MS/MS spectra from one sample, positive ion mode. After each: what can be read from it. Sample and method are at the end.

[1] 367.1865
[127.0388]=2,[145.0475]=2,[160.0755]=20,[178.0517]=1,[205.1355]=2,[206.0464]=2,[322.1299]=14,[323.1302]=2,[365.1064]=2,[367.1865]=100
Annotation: The ion is C18H27N2O6+. A better scan would help confirm this. It comes off at 41 s.

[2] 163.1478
[81.0689]=45 = C6H9+,[85.0298]=8,[91.0530]=9 = C7H7+,[95.0836]=6,[107.0848]=65 = C8H11+,[117.0536]=10,[120.0802]=6,[145.0319]=8,[153.0639]=6,[163.1480]=100 = C12H19+ precursor
Annotation: The ion is C12H19+. A better scan would help confirm this. It comes off at 41 s.

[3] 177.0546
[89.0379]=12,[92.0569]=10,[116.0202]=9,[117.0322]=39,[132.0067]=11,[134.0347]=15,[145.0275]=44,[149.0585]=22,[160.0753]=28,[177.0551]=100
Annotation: The ion is C10H9O3+. Possibly formed in the source. It comes off at 41 s.

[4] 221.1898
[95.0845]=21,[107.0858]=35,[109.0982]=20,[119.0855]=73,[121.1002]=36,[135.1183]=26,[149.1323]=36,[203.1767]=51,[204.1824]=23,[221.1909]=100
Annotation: Fragments with one fitting formula: 149.1323 C11H17+, 121.1002 C9H13+, 119.0855 C9H11+. It comes off at 41 s.

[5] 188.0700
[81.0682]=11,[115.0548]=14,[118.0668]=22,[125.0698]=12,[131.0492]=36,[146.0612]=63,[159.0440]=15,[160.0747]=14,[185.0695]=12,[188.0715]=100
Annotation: Precursor loses CO to 160.0747. It comes off at 41 s.

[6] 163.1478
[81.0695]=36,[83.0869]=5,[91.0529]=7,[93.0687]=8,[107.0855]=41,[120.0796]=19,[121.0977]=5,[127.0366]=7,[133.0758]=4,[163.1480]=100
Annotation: Precursor loses C4H8 to 107.0855. Fragments with one fitting formula: 107.0855 C8H11+, 81.0695 C6H9+. It comes off at 42 s.

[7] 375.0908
[105.0301]=9,[116.0694]=26,[127.0380]=100 = C6H7O3+,[128.0432]=9,[145.0288]=12 = C9H5O2+,[151.0404]=11,[163.0365]=18,[373.1137]=17,[373.1540]=10,[375.0927]=40 = C15H19O11+ precursor
Annotation: Ion formula probably C15H19O11+. A better scan would help confirm this. It comes off at 43 s.

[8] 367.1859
[160.0747]=25 = C10H10NO+,[161.0787]=2,[177.0536]=1 = C10H9O3+,[205.1324]=1 = C12H17N2O+,[206.0477]=1,[245.1031]=1,[322.1269]=11 = C16H20NO6+,[323.1328]=1,[365.1042]=2,[367.1859]=100 = C18H27N2O6+ precursor
Annotation: [M+H]+ of C18H26N2O6; a weak lead is CN(C)CCc1c[nH]c2ccc(OC3OC(CO)C(O)C(O)C3O)cc12 or something close to it. It comes off at 43 s.
Ranked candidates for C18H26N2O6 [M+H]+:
CN(C)CCc1c[nH]c2ccc(OC3OC(CO)C(O)C(O)C3O)cc12: 0.52
CN(C)CCc1c[nH]c2cc(OC3OC(CO)C(O)C(O)C3O)ccc12: 0.18
something else: 0.30

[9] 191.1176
[132.0812]=3,[135.0679]=3,[148.0747]=22 = C9H10NO+,[149.9526]=3,[156.9831]=3,[160.0747]=100 = C10H10NO+,[161.0789]=7,[169.0342]=3,[172.0253]=7,[191.1178]=11 = C11H15N2O+ precursor
Annotation: C11H15N2O+; most likely C11H14N2O as [M+H]+. No structure assigned. A better scan would help confirm this. It comes off at 43 s.
Ranked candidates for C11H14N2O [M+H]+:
N-Methylserotonin, CNCCc1c[nH]c2ccc(O)cc12: 0.29
Norpsilocin, CNCCc1c[nH]c2cccc(O)c12: 0.20
something else: 0.51

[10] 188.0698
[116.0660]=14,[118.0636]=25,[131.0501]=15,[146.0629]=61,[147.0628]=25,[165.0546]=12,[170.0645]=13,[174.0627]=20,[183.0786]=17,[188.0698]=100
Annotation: The ion is C11H10NO2+. A better scan would help confirm this. Much of the strong signal is not assigned to this ion. It comes off at 43 s.

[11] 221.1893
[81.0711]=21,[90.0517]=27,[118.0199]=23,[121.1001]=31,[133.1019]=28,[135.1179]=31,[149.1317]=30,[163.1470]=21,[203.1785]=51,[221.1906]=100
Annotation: The ion is C15H25O+. It comes off at 43 s.

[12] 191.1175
[102.0896]=3,[144.1049]=3,[144.9820]=4,[146.0581]=4,[148.0753]=13 = C9H10NO+,[160.0482]=3,[160.0752]=100 = C10H10NO+,[161.0782]=5,[178.0266]=3,[191.1173]=18 = C11H15N2O+ precursor
Annotation: C11H15N2O+; most likely C11H14N2O as [M+H]+. No structure assigned. Likely class: Indoles and derivatives. A better scan would help confirm this. It comes off at 45 s.
Ranked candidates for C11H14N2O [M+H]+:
N-Methylserotonin, CNCCc1c[nH]c2ccc(O)cc12: 0.30
Norpsilocin, CNCCc1c[nH]c2cccc(O)c12: 0.14
something else: 0.56

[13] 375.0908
[105.0326]=9 = C7H5O+,[127.0393]=100 = C6H7O3+,[128.0413]=10,[136.0607]=8,[147.0426]=15 = C9H7O2+,[163.0360]=9,[289.0485]=24,[328.1573]=9,[373.1800]=10,[375.0917]=33 = C15H19O11+ precursor
Annotation: Ion formula probably C15H19O11+. A better scan would help confirm this. It comes off at 46 s.

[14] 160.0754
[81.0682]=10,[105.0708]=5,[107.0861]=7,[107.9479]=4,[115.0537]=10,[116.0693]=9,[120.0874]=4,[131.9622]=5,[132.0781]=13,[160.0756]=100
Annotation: Ion formula probably C10H10NO+. Possibly formed in the source. It comes off at 46 s.

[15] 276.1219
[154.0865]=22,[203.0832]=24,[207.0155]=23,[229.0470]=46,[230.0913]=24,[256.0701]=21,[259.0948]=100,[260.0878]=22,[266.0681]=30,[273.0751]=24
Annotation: The ion is C15H18NO4+. A better scan would help confirm this. Much of the strong signal is not assigned to this ion. It comes off at 46 s.

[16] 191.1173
[85.0665]=3,[115.0520]=3,[121.9620]=3,[131.0751]=4,[144.0950]=6,[148.0760]=12 = C9H10NO+,[149.0798]=6,[160.0754]=100 = C10H10NO+,[161.0768]=7,[191.1198]=7
Annotation: C11H15N2O+; most likely C11H14N2O as [M+H]+. No structure assigned. A better scan would help confirm this. It comes off at 46 s.
Ranked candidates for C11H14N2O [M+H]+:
N-Methylserotonin, CNCCc1c[nH]c2ccc(O)cc12: 0.30
Norpsilocin, CNCCc1c[nH]c2cccc(O)c12: 0.17
something else: 0.53

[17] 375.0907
[105.0344]=9,[127.0379]=100 = C6H7O3+,[136.0639]=11,[147.0410]=9,[163.0365]=28,[177.0538]=8 = C10H9O3+,[253.0787]=12,[289.0538]=15 = C11H13O9+,[373.1151]=22,[375.0876]=44 = C15H19O11+ precursor
Annotation: Ion formula probably C15H19O11+. A better scan would help confirm this. It comes off at 47 s.

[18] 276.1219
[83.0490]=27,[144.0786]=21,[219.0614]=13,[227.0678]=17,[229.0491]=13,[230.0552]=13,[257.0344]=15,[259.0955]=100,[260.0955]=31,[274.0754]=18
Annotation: Ion formula probably C15H18NO4+. It comes off at 47 s.

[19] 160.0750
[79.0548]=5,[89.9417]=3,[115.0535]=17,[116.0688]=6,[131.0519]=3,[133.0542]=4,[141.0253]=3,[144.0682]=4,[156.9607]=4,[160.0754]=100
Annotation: Ion formula probably C10H10NO+. It comes off at 48 s.

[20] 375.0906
[116.0691]=18,[127.0385]=100 = C6H7O3+,[136.0612]=8,[163.0373]=14,[211.1180]=6,[235.0607]=7,[271.0882]=10,[289.0571]=19,[373.1072]=17,[375.0887]=34 = C15H19O11+ precursor
Annotation: Ion formula probably C15H19O11+. It comes off at 48 s.

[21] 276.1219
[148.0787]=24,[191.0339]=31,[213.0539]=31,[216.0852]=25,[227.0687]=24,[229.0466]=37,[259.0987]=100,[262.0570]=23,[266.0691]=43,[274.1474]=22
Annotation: The ion is C15H18NO4+. A better scan would help confirm this. Much of the strong signal is not assigned to this ion. It comes off at 49 s.

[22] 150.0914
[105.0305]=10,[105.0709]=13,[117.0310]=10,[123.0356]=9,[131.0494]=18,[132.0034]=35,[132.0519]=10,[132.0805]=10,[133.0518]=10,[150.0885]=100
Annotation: Precursor loses H2O to 132.0805, CH3NO to 105.0709. Fragments with one fitting formula: 132.0805 C9H10N+. It comes off at 49 s.

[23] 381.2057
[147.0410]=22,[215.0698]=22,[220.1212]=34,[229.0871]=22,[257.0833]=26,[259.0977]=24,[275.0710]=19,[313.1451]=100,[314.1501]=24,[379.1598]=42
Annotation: Ion formula probably C24H29O4+. A better scan would help confirm this. Much of the strong signal is not assigned to this ion. It comes off at 49 s.

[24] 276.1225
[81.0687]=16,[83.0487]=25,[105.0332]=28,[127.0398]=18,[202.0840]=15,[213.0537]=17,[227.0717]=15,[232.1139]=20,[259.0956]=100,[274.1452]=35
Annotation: The ion is C15H18NO4+. It comes off at 50 s.

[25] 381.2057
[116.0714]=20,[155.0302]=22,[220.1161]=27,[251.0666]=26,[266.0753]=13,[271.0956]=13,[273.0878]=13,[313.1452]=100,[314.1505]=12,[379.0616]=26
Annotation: Ion formula probably C24H29O4+. A better scan would help confirm this. It comes off at 50 s.

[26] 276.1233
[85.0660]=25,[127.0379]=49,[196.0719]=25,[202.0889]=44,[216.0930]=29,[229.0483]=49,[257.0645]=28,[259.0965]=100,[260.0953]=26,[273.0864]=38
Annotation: The ion is C15H18NO4+. A better scan would help confirm this. Much of the strong signal is not assigned to this ion. It comes off at 51 s.

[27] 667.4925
[81.0290]=18,[125.0571]=19 = C5H10NaO2+,[229.0798]=11,[243.1734]=27 = C17H23O+,[289.0872]=13,[327.1571]=11 = C20H23O4+,[344.0943]=14,[345.2425]=100 = C22H33O3+,[346.2425]=16,[349.1429]=35
Annotation: Ion formula probably C40H68NaO6+. A better scan would help confirm this. It comes off at 52 s.

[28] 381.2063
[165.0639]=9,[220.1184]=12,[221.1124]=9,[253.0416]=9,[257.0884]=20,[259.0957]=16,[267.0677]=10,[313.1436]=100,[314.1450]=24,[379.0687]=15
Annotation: Ion formula probably C24H29O4+. A better scan would help confirm this. It comes off at 53 s.

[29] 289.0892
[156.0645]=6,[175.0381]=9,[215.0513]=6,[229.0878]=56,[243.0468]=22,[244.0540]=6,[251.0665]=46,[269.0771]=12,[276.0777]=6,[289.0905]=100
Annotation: Precursor loses C2H6O to 243.0468. It comes off at 54 s.

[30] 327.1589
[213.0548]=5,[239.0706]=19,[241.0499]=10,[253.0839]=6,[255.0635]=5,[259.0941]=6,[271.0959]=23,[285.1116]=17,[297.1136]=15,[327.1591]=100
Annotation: C20H23O4+; most likely C20H22O4 as [M+H]+. No structure assigned. It comes off at 57 s.

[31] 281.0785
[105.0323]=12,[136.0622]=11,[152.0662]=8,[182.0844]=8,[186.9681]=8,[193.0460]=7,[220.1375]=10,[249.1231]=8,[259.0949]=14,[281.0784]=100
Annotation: Ion formula probably C15H14NaO4+. A better scan would help confirm this. It comes off at 58 s.

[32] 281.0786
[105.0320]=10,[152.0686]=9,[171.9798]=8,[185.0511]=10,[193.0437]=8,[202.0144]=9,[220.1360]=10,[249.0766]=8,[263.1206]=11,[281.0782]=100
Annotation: Ion formula probably C15H14NaO4+. A better scan would help confirm this. It comes off at 59 s.

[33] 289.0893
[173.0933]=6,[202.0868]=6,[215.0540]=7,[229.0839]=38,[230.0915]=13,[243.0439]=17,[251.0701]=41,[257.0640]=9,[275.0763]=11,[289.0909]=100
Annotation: Not annotated. It comes off at 59 s.

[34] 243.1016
[131.0477]=29 = C9H7O+,[132.0528]=7,[159.0440]=18 = C10H7O2+,[173.0605]=7,[175.0389]=26 = C10H7O3+,[187.0396]=17,[189.0543]=90 = C11H9O3+,[201.0554]=17,[228.0790]=8,[243.1008]=100 = C15H15O3+ precursor
Annotation: C15H15O3+; most likely C15H14O3 as [M+H]+. No structure assigned. A better scan would help confirm this. It comes off at 60 s.

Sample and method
Species: Citrus sinensis
Acquired on: maXis 4G
Study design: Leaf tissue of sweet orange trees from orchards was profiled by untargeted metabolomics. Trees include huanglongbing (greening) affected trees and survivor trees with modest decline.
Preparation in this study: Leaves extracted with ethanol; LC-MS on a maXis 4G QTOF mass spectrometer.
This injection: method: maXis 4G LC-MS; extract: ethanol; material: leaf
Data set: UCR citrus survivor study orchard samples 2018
